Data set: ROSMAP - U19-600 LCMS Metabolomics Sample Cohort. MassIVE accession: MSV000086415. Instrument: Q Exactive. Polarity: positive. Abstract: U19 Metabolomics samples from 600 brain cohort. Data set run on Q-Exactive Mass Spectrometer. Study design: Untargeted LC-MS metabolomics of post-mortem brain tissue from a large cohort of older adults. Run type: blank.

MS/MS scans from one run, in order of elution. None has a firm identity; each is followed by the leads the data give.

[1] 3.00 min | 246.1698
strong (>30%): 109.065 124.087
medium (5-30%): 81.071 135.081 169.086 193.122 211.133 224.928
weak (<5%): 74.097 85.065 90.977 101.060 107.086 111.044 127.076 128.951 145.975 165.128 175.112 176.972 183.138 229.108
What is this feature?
Peaks explained: 169.086 C9H13O3+, 109.065 C7H9O+. C12H24NO4+; most likely C12H20O4 as [M+NH4]+. No structure assigned.

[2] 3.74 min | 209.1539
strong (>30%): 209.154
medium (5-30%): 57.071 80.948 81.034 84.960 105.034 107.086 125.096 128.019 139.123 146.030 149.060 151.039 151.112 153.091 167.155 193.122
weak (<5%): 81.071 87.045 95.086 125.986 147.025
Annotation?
Neutral losses: C4H8 to 153.091. Ion formula C13H21O2+; adduct and structure open. A better scan would help confirm this.

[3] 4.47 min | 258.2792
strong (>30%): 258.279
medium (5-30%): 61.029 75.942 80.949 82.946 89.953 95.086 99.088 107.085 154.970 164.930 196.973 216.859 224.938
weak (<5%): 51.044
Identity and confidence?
Best ion formula, uncertain: C16H36NO+. A better scan would help confirm this.

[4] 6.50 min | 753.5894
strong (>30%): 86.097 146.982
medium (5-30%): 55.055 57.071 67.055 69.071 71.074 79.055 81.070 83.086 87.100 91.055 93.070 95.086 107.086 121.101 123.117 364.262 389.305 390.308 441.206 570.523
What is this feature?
Likely the lipid SM 36:1;O2 (C41H83N2O6P, [M+Na]+). A better scan would help confirm this. Estimated probability 0.72.

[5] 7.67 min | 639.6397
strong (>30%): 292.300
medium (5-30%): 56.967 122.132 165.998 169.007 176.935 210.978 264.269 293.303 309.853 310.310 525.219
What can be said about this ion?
Tentative formulas, best first: C40H83N2O3+ 0.22. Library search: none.
